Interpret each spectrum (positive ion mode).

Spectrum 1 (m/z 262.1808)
81.0458:0.031
83.0614:0.038
85.0773:0.034
97.0772:0.046
109.0770:0.037
110.0728:0.103
111.0931:0.074
112.0885:0.125
123.0820:0.025
124.0881:0.033
125.0837:0.025
136.0878:0.032 C9H12O+•
137.0841:0.074 C8H11NO+•
138.1036:0.034
149.0842:0.031 C9H11NO+•
151.0991:0.029 C9H13NO+•
163.0998:0.030 C10H13NO+•
164.1195:0.030 C11H16O+•
175.0995:0.043 C11H13NO+•
177.1154:0.045 C11H15NO+•
178.1105:0.027
179.1085:0.025
179.1318:0.025
189.0927:0.046
204.1281:0.035
217.1230:0.026 C14H17O2+ (loss of C2H7N)
245.1574:0.095
262.1800:1.000 C16H24NO2+ (precursor)
Identity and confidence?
The ion is C16H24NO2+. A better scan would help confirm this. Observed at 7.4 min.

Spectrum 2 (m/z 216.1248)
80.9484:0.655
81.0452:0.174 C4H5N2+
90.9772:0.195
95.0608:0.190 C5H7N2+
97.0764:0.200 C5H9N2+
107.0609:0.164 C6H7N2+
109.0765:0.158 C6H9N2+
110.0718:0.329 C5H8N3+
111.0799:0.154
122.0715:0.212 C6H8N3+ (loss of C5H6N2)
124.0870:0.131 C6H10N3+ (loss of C5H4N2)
134.0714:0.636 C7H8N3+ (loss of C4H6N2)
135.0680:0.315
136.0760:0.133
136.0885:0.226
148.0866:0.194 C8H10N3+ (loss of C3H4N2)
149.0823:0.375 C7H9N4+ (loss of C4H5N)
158.0711:0.164 C9H8N3+ (loss of C2H6N2)
161.0824:0.132 C8H9N4+ (loss of C3H5N)
163.0998:0.152
173.0821:0.214 C9H9N4+ (loss of C2H5N)
175.0978:1.000 C9H11N4+ (loss of C2H3N)
176.0951:0.469
176.1070:0.222
177.1026:0.291
189.1135:0.133 C10H13N4+ (loss of HCN)
200.0926:0.160 C10H10N5+ (loss of CH4)
216.1248:0.777 C11H14N5+ (precursor)
Which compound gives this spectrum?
The ion is C11H14N5+. A better scan would help confirm this. Observed at 7.4 min.

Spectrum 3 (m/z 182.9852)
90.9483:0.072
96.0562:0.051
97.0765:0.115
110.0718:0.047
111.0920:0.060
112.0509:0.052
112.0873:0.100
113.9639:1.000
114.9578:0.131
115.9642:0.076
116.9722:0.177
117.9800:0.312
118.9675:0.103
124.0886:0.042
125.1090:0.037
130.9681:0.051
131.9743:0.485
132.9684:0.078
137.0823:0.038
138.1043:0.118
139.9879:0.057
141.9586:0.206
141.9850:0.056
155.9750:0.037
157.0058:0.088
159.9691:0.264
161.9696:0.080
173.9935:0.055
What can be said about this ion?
Likely inorganic or metal-containing ion. Observed at 7.4 min.

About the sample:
Listed for the study as a whole: Homo sapiens, environmental samples
Mass spectrometer: Orbitrap (Q-Exactive)
Preparation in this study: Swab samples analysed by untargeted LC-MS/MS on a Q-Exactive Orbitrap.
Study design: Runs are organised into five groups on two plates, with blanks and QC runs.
Sample metadata: material: swab
